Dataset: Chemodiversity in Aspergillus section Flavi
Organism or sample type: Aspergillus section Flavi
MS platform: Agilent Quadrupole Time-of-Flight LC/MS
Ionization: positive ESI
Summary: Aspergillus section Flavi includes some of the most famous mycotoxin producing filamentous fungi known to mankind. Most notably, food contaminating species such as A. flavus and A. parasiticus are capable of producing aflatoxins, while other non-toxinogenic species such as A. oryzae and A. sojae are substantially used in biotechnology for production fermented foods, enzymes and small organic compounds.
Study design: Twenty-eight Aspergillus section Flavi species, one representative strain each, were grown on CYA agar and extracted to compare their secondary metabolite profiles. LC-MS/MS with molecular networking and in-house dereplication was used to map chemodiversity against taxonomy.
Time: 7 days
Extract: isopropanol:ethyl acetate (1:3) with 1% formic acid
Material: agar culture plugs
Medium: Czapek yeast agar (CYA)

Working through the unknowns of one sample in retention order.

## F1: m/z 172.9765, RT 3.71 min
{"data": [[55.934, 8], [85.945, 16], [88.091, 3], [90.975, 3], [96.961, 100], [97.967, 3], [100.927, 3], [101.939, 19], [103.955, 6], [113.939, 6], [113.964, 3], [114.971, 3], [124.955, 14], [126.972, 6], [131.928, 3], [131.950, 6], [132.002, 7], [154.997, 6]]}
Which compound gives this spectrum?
Reads as inorganic or metal-containing ion. (p = 0.80)

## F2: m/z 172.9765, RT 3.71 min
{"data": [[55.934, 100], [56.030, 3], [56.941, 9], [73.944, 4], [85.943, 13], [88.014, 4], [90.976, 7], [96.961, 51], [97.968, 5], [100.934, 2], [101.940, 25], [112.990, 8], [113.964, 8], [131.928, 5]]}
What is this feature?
Reads as inorganic or metal-containing ion. (p = 0.80)

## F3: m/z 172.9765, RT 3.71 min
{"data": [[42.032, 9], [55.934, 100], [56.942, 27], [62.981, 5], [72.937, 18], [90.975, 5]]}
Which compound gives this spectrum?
Reads as inorganic or metal-containing ion. (p = 0.80)

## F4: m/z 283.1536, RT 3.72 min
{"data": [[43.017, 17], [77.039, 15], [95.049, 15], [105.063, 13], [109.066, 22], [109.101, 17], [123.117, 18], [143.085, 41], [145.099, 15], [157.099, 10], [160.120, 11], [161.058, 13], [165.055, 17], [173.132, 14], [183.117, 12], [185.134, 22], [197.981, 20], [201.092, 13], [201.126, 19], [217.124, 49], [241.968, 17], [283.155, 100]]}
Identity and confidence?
Likely formula C15H22O5 ([M+H]+, ion C15H23O5+).

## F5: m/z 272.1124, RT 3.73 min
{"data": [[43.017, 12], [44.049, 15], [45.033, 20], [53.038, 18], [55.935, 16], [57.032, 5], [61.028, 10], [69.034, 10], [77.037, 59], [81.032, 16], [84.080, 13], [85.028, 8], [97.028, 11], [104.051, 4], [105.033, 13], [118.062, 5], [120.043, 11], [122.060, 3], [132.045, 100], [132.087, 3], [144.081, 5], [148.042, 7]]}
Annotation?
Tentatively O=C(O)c1ccccc1NCC(O)C(O)C(O)CO (C12H17NO6, [M+H]+). Class: Benzene and substituted derivatives. (p = 0.68).
Ranked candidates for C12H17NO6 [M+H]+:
  O=C(O)c1ccccc1NCC(O)C(O)C(O)CO 68%
  other 32%
Peak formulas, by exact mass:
  44.049 C2H6N+
  45.033 C2H5O+
  53.038 C4H5+
  57.032 C3H5O+
  61.028 C2H5O2+
  69.034 C4H5O+
  84.080 C5H10N+
  85.028 C4H5O2+
  97.028 C5H5O2+
  105.033 C7H5O+
  132.045 C8H6NO+
  144.081 C10H10N+

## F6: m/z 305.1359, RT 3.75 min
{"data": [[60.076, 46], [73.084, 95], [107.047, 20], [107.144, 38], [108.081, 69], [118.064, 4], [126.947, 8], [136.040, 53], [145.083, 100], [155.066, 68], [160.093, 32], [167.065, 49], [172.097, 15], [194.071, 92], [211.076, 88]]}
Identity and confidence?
Composition C15H22NaO5+; not identified further. Another ion of the same compound would help confirm this. Some main peaks are unassigned, so the spectrum may be mixed.

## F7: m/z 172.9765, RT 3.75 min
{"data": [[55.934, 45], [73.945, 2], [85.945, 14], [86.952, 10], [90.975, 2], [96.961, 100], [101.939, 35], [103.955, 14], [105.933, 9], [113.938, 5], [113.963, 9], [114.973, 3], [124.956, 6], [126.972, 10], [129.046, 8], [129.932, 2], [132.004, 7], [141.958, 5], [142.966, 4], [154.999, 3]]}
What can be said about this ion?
Reads as inorganic or metal-containing ion. (p = 0.80)

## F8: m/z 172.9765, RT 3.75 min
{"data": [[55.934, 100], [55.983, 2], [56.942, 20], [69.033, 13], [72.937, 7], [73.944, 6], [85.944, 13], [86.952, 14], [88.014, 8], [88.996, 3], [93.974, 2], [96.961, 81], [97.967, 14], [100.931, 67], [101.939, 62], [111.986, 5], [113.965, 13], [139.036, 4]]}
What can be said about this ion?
Reads as inorganic or metal-containing ion. (p = 0.80)

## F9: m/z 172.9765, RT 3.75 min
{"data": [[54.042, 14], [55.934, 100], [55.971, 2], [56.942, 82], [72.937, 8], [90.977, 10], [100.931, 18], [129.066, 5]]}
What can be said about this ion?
Reads as inorganic or metal-containing ion. (p = 0.80)

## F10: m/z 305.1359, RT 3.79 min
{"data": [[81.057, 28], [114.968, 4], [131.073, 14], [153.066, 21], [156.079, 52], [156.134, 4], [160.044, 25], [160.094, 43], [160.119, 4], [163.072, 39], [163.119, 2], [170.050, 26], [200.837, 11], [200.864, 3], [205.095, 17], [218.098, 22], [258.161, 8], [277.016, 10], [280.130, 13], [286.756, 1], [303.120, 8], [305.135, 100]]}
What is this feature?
Composition C15H22NaO5+; not identified further. Another ion of the same compound would help confirm this.

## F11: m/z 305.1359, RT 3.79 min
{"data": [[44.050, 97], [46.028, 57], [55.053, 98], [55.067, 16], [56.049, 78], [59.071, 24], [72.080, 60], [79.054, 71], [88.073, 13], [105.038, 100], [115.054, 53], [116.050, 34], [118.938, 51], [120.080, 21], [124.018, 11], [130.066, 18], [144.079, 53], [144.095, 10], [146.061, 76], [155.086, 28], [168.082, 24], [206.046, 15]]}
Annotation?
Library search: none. Formula: undetermined. Low-mass fragments fit 115.054 C9H7+, 79.054 C6H7+, 72.080 C4H10N+, 56.049 C3H6N+, 55.053 C4H7+.

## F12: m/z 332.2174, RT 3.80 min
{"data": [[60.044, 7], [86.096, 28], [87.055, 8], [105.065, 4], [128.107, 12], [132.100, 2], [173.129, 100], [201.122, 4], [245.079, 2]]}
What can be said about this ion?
Tentatively Ser-Ile-Leu, CCC(C)C(NC(=O)C(N)CO)C(=O)NC(CC(C)C)C(=O)O or a related isomer (C15H29N3O5, [M+H]+). Class: Carboxylic acids and derivatives. (p = 0.51).
Ranked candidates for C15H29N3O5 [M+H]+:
  Ser-Ile-Ile, CCC(C)C(NC(=O)C(NC(=O)C(N)CO)C(C)CC)C(=O)O 16%
  Ser-Ile-Leu, CCC(C)C(NC(=O)C(N)CO)C(=O)NC(CC(C)C)C(=O)O 10%
  Ser-Leu-Leu, CC(C)CC(NC(=O)C(CC(C)C)NC(=O)C(N)CO)C(=O)O 4%
  Ser-Leu-Ile, CCC(C)C(NC(=O)C(CC(C)C)NC(=O)C(N)CO)C(=O)O 4%
  other 66%
Peak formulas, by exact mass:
  60.044 C2H6NO+
  86.096 C5H12N+
  87.055 C3H7N2O+
  128.107 C7H14NO+
  173.129 C8H17N2O2+

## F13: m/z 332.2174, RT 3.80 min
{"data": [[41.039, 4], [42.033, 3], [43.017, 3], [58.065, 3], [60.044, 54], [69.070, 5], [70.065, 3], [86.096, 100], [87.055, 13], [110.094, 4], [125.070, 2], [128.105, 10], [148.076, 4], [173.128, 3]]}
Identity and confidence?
Likely formula C15H29N3O5 ([M+H]+, ion C15H30N3O5+). Class: Carboxylic acids and derivatives. (p = 1.00).
Ranked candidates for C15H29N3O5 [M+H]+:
  Marimastat, CNC(=O)C(NC(=O)C(CC(C)C)C(O)C(=O)NO)C(C)(C)C 30%
  other 70%
Peak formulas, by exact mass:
  41.039 C3H5+
  60.044 C2H6NO+
  69.070 C5H9+
  86.096 C5H12N+
  87.055 C3H7N2O+
  148.076 C9H10NO+

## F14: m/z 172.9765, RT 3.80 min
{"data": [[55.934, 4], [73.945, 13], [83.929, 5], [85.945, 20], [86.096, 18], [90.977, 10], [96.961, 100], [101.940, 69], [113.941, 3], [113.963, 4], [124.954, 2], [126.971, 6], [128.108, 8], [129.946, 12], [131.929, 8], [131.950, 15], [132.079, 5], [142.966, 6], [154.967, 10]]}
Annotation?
Reads as inorganic or metal-containing ion. (p = 0.80)

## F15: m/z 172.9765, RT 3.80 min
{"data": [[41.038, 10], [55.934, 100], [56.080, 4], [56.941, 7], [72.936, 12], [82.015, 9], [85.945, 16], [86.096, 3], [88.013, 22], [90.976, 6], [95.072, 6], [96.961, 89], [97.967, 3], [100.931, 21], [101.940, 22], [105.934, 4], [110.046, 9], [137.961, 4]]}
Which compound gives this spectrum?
Reads as inorganic or metal-containing ion. (p = 0.80)

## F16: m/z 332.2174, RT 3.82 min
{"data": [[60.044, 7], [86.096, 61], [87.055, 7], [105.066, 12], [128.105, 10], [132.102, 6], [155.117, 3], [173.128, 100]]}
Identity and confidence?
Tentatively Ser-Ile-Leu, CCC(C)C(NC(=O)C(N)CO)C(=O)NC(CC(C)C)C(=O)O or a related isomer (C15H29N3O5, [M+H]+). Class: Carboxylic acids and derivatives. (p = 0.51).
Ranked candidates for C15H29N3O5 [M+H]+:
  Ser-Ile-Ile, CCC(C)C(NC(=O)C(NC(=O)C(N)CO)C(C)CC)C(=O)O 16%
  Ser-Ile-Leu, CCC(C)C(NC(=O)C(N)CO)C(=O)NC(CC(C)C)C(=O)O 10%
  Ser-Leu-Leu, CC(C)CC(NC(=O)C(CC(C)C)NC(=O)C(N)CO)C(=O)O 4%
  Ser-Leu-Ile, CCC(C)C(NC(=O)C(CC(C)C)NC(=O)C(N)CO)C(=O)O 4%
  other 66%
Peak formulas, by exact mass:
  60.044 C2H6NO+
  86.096 C5H12N+
  87.055 C3H7N2O+
  105.066 C3H9N2O2+
  132.102 C6H14NO2+
  173.128 C8H17N2O2+

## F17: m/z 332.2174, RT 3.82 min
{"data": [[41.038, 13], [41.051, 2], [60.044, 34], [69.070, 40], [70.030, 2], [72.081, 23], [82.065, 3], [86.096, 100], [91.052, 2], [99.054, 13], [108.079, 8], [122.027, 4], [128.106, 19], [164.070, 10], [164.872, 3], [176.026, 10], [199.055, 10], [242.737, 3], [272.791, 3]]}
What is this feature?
Tentatively Ser-Leu-Ile, CCC(C)C(NC(=O)C(CC(C)C)NC(=O)C(N)CO)C(=O)O or a related isomer (C15H29N3O5, [M+H]+). Class: Carboxylic acids and derivatives. (p = 0.50).
Ranked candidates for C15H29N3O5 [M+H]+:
  Marimastat, CNC(=O)C(NC(=O)C(CC(C)C)C(O)C(=O)NO)C(C)(C)C 30%
  Ile-Ser-Ile, CCC(C)C(N)C(=O)NC(CO)C(=O)NC(C(=O)O)C(C)CC 5%
  Ser-Ile-Leu, CCC(C)C(NC(=O)C(N)CO)C(=O)NC(CC(C)C)C(=O)O 4%
  Ser-Leu-Ile, CCC(C)C(NC(=O)C(CC(C)C)NC(=O)C(N)CO)C(=O)O 3%
  other 58%
Peak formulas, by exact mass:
  41.038 C3H5+
  60.044 C2H6NO+
  69.070 C5H9+
  72.081 C4H10N+
  86.096 C5H12N+
  99.054 C4H7N2O+
  128.106 C7H14NO+
  164.070 C9H10NO2+

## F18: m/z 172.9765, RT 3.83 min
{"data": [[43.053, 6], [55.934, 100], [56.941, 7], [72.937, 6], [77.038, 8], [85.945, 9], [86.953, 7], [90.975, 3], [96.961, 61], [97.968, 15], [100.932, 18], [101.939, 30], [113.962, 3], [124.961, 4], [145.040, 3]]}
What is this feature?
Reads as inorganic or metal-containing ion. (p = 0.80)

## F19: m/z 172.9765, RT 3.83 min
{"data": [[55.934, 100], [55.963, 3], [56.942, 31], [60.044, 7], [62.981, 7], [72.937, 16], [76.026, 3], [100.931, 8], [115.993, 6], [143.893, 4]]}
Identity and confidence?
Reads as inorganic or metal-containing ion. (p = 0.80)

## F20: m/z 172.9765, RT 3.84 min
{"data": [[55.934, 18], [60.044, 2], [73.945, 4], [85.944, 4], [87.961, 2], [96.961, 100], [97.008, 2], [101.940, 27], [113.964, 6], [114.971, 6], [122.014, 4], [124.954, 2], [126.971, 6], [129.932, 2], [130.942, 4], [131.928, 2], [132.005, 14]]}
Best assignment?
Reads as inorganic or metal-containing ion. (p = 0.80)

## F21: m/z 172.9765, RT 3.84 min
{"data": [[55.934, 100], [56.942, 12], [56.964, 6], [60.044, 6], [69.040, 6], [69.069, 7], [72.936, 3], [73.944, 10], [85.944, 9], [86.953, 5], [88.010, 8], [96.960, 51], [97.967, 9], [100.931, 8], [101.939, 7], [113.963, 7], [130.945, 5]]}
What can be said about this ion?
Reads as inorganic or metal-containing ion. (p = 0.80)

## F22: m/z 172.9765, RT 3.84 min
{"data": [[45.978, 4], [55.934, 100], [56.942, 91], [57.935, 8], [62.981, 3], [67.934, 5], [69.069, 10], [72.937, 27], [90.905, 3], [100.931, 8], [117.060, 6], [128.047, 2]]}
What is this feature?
Reads as inorganic or metal-containing ion. (p = 0.80)
